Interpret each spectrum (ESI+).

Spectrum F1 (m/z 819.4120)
341.1823(999) / 251.1228(70) / 244.1294(536) (C10H18N3O4+) / 227.1035(56) / 217.1345(53) (C13H17N2O+) / 201.1238(233) (C9H17N2O3+) / 195.1143(51) / 173.1285(268) (C8H17N2O2+) / 167.1190(58) (C9H15N2O+) / 147.0763(195) (C5H11N2O3+) / 130.0505(82) (C5H8NO3+) / 126.0551(51) (C6H8NO2+) / 120.0810(89) (C8H10N+) / 104.0531(112) (C4H10NS+) / 86.0968(131) (C5H12N+) / 84.0449(69) (C4H6NO+) / 72.0812(81) (C4H10N+) / 70.0655(719) (C4H8N+)
Identity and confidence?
Likely formula C38H58N8O10S ([M+H]+, ion C38H59N8O10S+). RT = 5.3 min

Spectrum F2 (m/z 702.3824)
327.1663(53) / 302.1712(298) (C13H24N3O5+) / 302.1147(131) / 274.1188(70) (C14H16N3O3+) / 270.1449(57) (C12H20N3O4+) / 263.1381(153) (C12H17N5O2+•) / 242.1508(67) (C11H20N3O3+) / 229.1550(56) (C11H21N2O3+) / 197.1285(248) (C10H17N2O2+) / 171.0766(247) (C7H11N2O3+) / 169.1338(384) (C9H17N2O+) / 155.0817(117) (C7H11N2O2+) / 143.0815(77) (C6H11N2O2+) / 127.0866(204) (C6H11N2O+) / 86.0966(175) (C5H12N+) / 86.0603(123) (C4H8NO+) / 72.0812(193) (C4H10N+) / 70.0655(999) (C4H8N+)
What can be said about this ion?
Ion formula probably C34H52N7O9+. RT = 5.3 min

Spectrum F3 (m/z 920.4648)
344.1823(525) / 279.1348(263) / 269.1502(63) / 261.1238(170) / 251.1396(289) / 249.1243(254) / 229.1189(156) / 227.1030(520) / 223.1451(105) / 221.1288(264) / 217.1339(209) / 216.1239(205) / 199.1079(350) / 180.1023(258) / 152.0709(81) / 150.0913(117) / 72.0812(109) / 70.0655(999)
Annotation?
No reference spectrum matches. No formula scored well. By mass alone: 152.0709 C8H10NO2+, 150.0913 C9H12NO+, 72.0812 C4H10N+, 70.0655 C4H8N+. RT = 5.3 min

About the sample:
Species: Bacteroides thetaiotaomicron
Acquired on: Q Exactive
Preparation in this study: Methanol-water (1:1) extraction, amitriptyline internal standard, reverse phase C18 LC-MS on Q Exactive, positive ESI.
This injection: strain: VPI-5482; medium: diluted BHI; material: culture supernatant; dose: 100 uL; extract: methanol-water (1:1); setting: anaerobic; time: 12 h; method: C18 reverse phase, positive ESI, Q Exactive; treatment: IQ
Title: Bacteroides thetaiotaomicron
Keywords: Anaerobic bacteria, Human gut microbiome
